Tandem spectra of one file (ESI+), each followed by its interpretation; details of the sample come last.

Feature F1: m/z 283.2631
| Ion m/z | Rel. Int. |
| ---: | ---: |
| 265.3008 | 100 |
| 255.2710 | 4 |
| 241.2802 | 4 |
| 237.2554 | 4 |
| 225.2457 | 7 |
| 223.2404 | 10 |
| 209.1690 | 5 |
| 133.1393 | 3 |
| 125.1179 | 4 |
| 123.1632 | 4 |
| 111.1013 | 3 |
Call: Best ion formula, uncertain: C18H35O2+. Possibly formed in the source. tR 2196 s.

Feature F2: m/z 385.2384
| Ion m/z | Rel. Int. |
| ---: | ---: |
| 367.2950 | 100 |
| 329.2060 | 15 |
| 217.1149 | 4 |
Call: Ion formula C24H33O4+; adduct and structure open. A better scan would help confirm this. Some main peaks are unassigned, so the spectrum may be mixed. tR 2133 s.

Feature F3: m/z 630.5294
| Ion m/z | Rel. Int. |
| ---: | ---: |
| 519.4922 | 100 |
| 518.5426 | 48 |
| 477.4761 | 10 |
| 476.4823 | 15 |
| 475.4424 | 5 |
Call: Reads as inorganic or metal-containing ion. A better scan would help confirm this. tR 2179 s.

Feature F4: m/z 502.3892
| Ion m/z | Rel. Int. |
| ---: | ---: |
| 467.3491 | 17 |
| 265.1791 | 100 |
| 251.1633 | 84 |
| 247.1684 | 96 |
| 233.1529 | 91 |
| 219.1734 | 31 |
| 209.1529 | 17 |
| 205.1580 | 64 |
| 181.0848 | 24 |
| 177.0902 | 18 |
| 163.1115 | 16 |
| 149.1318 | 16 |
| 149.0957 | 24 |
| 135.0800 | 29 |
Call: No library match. Tentative formulas, best first: C31H52NO4+, score 0.62. Under C31H52NO4+: main product ions: 467.3491 C31H47O3+, 265.1791 C16H25O3+, 251.1633 C15H23O3+, 247.1684 C16H23O2+, 233.1529 C15H21O2+, 219.1734 C15H23O+, 209.1529 C13H21O2+, 205.1580 C14H21O+, 181.0848 C10H13O3+, 177.0902 C11H13O2+, 163.1115 C11H15O+, 149.1318 C11H17+, 149.0957 C10H13O+, 135.0800 C9H11O+. tR 2209 s.

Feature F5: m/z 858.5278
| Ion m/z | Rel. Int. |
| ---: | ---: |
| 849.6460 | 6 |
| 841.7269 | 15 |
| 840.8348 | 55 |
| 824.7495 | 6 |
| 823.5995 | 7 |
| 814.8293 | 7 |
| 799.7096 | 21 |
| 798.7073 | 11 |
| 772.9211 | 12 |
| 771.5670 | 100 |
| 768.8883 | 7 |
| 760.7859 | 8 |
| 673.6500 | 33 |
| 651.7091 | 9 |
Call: Best ion formula, uncertain: C46H78NNaO10P+. A better scan would help confirm this. tR 2200 s.

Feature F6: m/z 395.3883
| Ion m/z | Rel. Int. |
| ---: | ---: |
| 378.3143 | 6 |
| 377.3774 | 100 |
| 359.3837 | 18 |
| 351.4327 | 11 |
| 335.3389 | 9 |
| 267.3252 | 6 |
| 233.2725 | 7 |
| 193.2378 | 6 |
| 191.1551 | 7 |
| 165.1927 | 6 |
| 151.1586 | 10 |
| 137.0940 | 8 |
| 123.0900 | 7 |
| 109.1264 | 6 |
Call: C26H51O2+; most likely C26H50O2 as [M+H]+. No structure assigned. tR 2184 s.
Peaks:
- 377.3774 C26H49O+ (loss of H2O)

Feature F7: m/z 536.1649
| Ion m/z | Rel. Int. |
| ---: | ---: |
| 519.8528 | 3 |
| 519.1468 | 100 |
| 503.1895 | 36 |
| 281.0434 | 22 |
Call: Reads as siloxane background ion. A better scan would help confirm this. tR 2234 s.

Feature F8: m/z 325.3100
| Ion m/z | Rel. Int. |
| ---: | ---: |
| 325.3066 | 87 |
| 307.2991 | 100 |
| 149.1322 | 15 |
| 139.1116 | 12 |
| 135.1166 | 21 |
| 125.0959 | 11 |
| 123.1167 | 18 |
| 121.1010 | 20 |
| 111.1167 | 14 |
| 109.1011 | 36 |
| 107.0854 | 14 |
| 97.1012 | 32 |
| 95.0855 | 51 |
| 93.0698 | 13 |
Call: C21H41O2+; most likely C21H40O2 as [M+H]+. No structure assigned. Likely class: Fatty Acyls. tR 2166 s.
Peaks:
- 93.0698 C7H9+
- 95.0855 C7H11+
- 97.1012 C7H13+
- 107.0854 C8H11+
- 109.1011 C8H13+
- 111.1167 C8H15+
- 121.1010 C9H13+
- 123.1167 C9H15+
- 125.0959 C8H13O+
- 135.1166 C10H15+
- 139.1116 C9H15O+
- 149.1322 C11H17+
- 307.2991 C21H39O+ (loss of H2O)
- 325.3066 C21H41O2+ (precursor)

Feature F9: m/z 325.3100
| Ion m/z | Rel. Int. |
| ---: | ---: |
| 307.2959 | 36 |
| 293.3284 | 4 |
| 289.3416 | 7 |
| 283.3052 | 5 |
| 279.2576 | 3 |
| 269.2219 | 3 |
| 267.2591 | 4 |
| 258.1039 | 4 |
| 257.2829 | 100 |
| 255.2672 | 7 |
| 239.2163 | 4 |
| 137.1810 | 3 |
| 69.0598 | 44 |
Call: C21H41O2+; most likely C21H40O2 as [M+H]+. No structure assigned. tR 2246 s.
Peaks:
- 255.2672 C17H35O+ (loss of C4H6O)
- 257.2829 C17H37O+ (loss of C4H4O)

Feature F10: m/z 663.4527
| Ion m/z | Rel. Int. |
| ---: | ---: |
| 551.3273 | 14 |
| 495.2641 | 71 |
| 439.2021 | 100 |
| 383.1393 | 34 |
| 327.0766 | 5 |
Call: [M+H]+ of C42H63O4P; probably Tris(2,4-di-tert-butylphenyl)phosphate, CC(C)(C)c1ccc(OP(=O)(Oc2ccc(C(C)(C)C)cc2C(C)(C)C)Oc2ccc(C(C)(C)C)cc2C(C)(C)C)c(C(C)(C)C)c1 or a near isomer. tR 2241 s.
Peaks:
- 327.0766 C18H16O4P+
- 383.1393 C22H24O4P+
- 439.2021 C26H32O4P+
- 495.2641 C30H40O4P+
- 551.3273 C34H48O4P+
Candidates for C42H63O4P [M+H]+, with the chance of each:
- 0.43 Tris(2,4-di-tert-butylphenyl)phosphate, CC(C)(C)c1ccc(OP(=O)(Oc2ccc(C(C)(C)C)cc2C(C)(C)C)Oc2ccc(C(C)(C)C)cc2C(C)(C)C)c(C(C)(C)C)c1
- 0.03 tris(3,5-ditert-butylphenyl) phosphate, CC(C)(C)c1cc(OP(=O)(Oc2cc(C(C)(C)C)cc(C(C)(C)C)c2)Oc2cc(C(C)(C)C)cc(C(C)(C)C)c2)cc(C(C)(C)C)c1
- 0.54 not listed

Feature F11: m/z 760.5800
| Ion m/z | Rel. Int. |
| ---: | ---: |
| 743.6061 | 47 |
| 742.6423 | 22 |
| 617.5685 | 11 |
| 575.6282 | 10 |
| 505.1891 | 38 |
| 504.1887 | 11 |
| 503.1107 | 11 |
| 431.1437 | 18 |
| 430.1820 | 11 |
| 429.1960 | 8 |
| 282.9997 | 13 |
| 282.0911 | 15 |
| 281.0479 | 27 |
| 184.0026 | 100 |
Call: Best ion formula, uncertain: C42H83NO8P+. tR 2159 s.

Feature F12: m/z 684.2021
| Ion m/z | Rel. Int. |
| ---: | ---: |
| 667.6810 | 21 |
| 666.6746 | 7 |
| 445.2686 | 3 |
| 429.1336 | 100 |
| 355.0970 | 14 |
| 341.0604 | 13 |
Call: Reads as siloxane background ion. A better scan would help confirm this. tR 2192 s.

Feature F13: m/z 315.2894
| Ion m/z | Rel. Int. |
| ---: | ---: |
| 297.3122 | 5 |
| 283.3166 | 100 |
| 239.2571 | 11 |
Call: Ion formula C19H39O3+; adduct and structure open. A better scan would help confirm this. Some main peaks are unassigned, so the spectrum may be mixed. tR 2195 s.

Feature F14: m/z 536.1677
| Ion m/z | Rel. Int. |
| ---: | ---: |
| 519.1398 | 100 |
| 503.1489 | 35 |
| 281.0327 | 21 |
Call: Reads as siloxane background ion. A better scan would help confirm this. tR 2163 s.

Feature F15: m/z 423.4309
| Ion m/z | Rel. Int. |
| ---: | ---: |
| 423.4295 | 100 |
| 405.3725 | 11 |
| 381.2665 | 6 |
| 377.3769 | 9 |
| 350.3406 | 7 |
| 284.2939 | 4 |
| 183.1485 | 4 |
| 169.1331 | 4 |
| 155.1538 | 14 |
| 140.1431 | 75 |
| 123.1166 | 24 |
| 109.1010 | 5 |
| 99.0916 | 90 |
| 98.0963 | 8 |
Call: C27H55N2O+; most likely C27H54N2O as [M+H]+. No structure assigned. tR 2224 s.
Peaks:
- 98.0963 C6H12N+
- 99.0916 C5H11N2+
- 109.1010 C8H13+
- 123.1166 C9H15+
- 140.1431 C9H18N+
- 155.1538 C9H19N2+
- 169.1331 C9H17N2O+
- 183.1485 C10H19N2O+
- 284.2939 C18H38NO+
- 350.3406 C23H44NO+ (loss of C4H11N)
- 377.3769 C26H49O+ (loss of CH6N2)
- 423.4295 C27H55N2O+ (precursor)
Candidates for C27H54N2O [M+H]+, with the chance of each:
- 0.38 N-(2,2,6,6-tetramethylpiperidin-4-yl)octadecanamide, CCCCCCCCCCCCCCCCCC(=O)NC1CC(C)(C)NC(C)(C)C1
- 0.62 not listed

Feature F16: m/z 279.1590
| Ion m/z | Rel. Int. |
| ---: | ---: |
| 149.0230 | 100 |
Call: Tentatively Dibutyl phthalate, CCCCOC(=O)c1ccccc1C(=O)OCCCC or a related isomer (C16H22O4, [M+H]+). Likely class: Benzene and substituted derivatives. tR 2253 s.
Peaks:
- 149.0230 C8H5O3+
Candidates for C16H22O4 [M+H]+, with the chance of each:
- 0.52 Dibutyl phthalate, CCCCOC(=O)c1ccccc1C(=O)OCCCC
- 0.07 Diisobutyl phthalate, CC(C)COC(=O)c1ccccc1C(=O)OCC(C)C
- 0.05 MEHP, CCCCC(CC)COC(=O)c1ccccc1C(=O)O
- 0.36 not listed

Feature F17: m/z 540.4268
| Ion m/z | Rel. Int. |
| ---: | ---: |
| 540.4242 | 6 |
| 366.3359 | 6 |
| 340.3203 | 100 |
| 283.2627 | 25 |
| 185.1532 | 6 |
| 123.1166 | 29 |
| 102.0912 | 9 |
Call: C31H58NO6+; most likely C31H57NO6 as [M+H]+. No structure assigned. tR 2130 s.
Peaks:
- 102.0912 C5H12NO+
- 123.1166 C9H15+
- 185.1532 C11H21O2+
- 283.2627 C18H35O2+
- 340.3203 C21H42NO2+
- 366.3359 C23H44NO2+
- 540.4242 C31H58NO6+ (precursor)
Candidates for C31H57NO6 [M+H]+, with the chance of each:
- 0.23 CCCCCCCCCCCCCCCC(=O)OCCN1C(C)(C)CC(OC(=O)CCC(=O)O)CC1(C)C (in silico)
- 0.77 not listed

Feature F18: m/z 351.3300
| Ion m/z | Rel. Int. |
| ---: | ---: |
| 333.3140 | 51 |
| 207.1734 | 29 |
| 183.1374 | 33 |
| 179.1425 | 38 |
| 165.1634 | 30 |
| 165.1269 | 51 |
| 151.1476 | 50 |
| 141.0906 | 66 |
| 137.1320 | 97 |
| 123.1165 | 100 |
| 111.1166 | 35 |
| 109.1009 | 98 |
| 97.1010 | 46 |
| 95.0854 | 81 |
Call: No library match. No confident formula. Small ions: 151.1476 C11H19+, 137.1320 C10H17+, 123.1165 C9H15+, 111.1166 C8H15+, 109.1009 C8H13+, 97.1010 C7H13+, 95.0854 C7H11+. tR 2139 s.

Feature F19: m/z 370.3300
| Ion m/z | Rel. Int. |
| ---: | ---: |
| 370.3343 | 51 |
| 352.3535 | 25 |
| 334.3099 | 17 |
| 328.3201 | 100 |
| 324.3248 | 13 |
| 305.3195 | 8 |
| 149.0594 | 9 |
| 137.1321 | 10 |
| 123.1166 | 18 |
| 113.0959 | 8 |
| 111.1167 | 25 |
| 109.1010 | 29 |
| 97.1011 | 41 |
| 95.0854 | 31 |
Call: C22H44NO3+; most likely C22H43NO3 as [M+H]+. No structure assigned. tR 2167 s.
Peaks:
- 95.0854 C7H11+
- 97.1011 C7H13+
- 109.1010 C8H13+
- 111.1167 C8H15+
- 113.0959 C7H13O+
- 123.1166 C9H15+
- 137.1321 C10H17+
- 324.3248 C21H42NO+ (loss of CH2O2)
- 328.3201 C20H42NO2+ (loss of C2H2O)
- 334.3099 C22H40NO+ (loss of 2 H2O)
- 370.3343 C22H44NO3+ (precursor)

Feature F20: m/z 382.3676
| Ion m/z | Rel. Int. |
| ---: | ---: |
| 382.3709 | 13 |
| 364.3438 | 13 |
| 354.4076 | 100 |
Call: Best ion formula, uncertain: C24H48NO2+. A better scan would help confirm this. Some main peaks are unassigned, so the spectrum may be mixed. tR 2148 s.

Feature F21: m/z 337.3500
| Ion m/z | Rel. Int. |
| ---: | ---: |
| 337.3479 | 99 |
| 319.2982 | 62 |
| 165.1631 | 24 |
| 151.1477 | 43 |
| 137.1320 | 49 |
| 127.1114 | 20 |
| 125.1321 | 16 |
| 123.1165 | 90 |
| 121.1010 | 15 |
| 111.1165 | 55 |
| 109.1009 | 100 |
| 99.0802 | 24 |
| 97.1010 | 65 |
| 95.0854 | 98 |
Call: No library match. No confident formula. Small ions: 137.1320 C10H17+, 125.1321 C9H17+, 123.1165 C9H15+, 121.1010 C9H13+, 111.1165 C8H15+, 109.1009 C8H13+, 97.1010 C7H13+, 95.0854 C7H11+. tR 2222 s.

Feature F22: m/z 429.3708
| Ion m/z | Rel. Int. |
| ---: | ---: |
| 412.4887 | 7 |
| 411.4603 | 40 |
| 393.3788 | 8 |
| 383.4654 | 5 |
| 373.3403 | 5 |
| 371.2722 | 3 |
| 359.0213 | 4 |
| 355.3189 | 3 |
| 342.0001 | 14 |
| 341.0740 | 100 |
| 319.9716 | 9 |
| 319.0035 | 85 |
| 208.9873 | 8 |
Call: Best ion formula, uncertain: C29H49O2+. A better scan would help confirm this. Some main peaks are unassigned, so the spectrum may be mixed. tR 2164 s.

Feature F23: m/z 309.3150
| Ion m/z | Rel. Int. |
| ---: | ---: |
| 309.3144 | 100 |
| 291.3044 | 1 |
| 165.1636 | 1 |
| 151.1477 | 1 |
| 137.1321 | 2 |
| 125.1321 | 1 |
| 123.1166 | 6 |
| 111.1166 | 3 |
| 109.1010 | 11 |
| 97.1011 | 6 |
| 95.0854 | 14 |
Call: Tentatively the lipid FOH 21:2 (C21H40O, [M+H]+). tR 2249 s.
Peaks:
- 95.0854 C7H11+
- 97.1011 C7H13+
- 109.1010 C8H13+
- 111.1166 C8H15+
- 123.1166 C9H15+
- 137.1321 C10H17+
- 151.1477 C11H19+
- 165.1636 C12H21+
- 291.3044 C21H39+ (loss of H2O)
- 309.3144 C21H41O+ (precursor)

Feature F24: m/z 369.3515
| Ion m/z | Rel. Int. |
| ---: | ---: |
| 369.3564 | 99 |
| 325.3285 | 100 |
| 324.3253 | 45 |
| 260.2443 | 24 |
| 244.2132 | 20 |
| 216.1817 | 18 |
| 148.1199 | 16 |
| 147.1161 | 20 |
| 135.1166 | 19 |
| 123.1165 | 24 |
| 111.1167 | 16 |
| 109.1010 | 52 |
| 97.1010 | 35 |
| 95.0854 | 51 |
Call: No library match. No confident formula. Small ions: 135.1166 C10H15+, 123.1165 C9H15+, 111.1167 C8H15+, 109.1010 C8H13+, 97.1010 C7H13+, 95.0854 C7H11+. tR 2232 s.

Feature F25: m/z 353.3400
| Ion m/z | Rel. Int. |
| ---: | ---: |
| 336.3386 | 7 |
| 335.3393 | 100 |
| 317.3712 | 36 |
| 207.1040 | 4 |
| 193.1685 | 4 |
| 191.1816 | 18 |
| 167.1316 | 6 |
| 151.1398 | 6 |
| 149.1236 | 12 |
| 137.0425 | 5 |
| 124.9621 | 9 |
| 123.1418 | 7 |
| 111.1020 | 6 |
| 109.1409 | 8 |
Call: Ion formula C23H45O2+; adduct and structure open. A better scan would help confirm this. Some main peaks are unassigned, so the spectrum may be mixed. tR 2190 s.

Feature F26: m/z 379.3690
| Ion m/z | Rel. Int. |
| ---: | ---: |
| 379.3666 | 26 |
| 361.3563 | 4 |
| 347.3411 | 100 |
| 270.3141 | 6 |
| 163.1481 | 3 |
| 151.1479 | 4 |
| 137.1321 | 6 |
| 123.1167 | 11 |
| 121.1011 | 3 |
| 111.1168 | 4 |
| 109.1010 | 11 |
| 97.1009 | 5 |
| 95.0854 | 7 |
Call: Best ion formula, uncertain: C24H47N2O+. tR 2138 s.
Peaks:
- 95.0854 C7H11+
- 97.1009 C7H13+
- 109.1010 C8H13+
- 111.1168 C8H15+
- 123.1167 C9H15+
- 137.1321 C10H17+
- 151.1479 C11H19+
- 270.3141 C18H40N+
- 347.3411 C23H43N2+ (loss of CH4O)
- 361.3563 C24H45N2+ (loss of H2O)
- 379.3666 C24H47N2O+ (precursor)

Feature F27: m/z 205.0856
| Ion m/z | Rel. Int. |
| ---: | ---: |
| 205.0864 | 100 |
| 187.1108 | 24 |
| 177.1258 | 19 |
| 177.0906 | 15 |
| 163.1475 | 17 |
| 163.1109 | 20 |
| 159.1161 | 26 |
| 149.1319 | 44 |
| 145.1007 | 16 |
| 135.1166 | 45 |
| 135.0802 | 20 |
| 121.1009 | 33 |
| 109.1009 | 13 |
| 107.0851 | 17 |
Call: Ion formula C12H13O3+; adduct and structure open. tR 2248 s.

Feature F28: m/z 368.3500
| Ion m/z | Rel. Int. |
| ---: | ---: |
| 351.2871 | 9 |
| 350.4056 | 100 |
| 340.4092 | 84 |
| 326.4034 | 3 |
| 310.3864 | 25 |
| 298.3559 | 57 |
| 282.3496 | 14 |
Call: Ion formula C23H46NO2+; adduct and structure open. A better scan would help confirm this. Some main peaks are unassigned, so the spectrum may be mixed. tR 2172 s.

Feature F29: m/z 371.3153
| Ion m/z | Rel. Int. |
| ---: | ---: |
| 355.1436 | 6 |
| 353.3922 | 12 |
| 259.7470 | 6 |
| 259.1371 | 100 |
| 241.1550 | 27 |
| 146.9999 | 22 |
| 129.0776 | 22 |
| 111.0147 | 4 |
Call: Best ion formula, uncertain: C22H43O4+. A better scan would help confirm this. Some main peaks are unassigned, so the spectrum may be mixed. tR 2144 s.

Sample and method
Organism: Homo sapiens
Instrument: LTQ Orbitrap Velos
Preparation in this study: MPLEx chloroform/methanol extraction of cells, lipid (organic) phase dried; LC-MS/MS lipidomics in positive mode on a C18 HSS T3 column, LTQ Orbitrap Velos.
Method: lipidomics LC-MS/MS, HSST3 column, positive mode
Time: 48 h
Treatment: icMERS-CoV infection
Material: primary lung fibroblasts
Dataset: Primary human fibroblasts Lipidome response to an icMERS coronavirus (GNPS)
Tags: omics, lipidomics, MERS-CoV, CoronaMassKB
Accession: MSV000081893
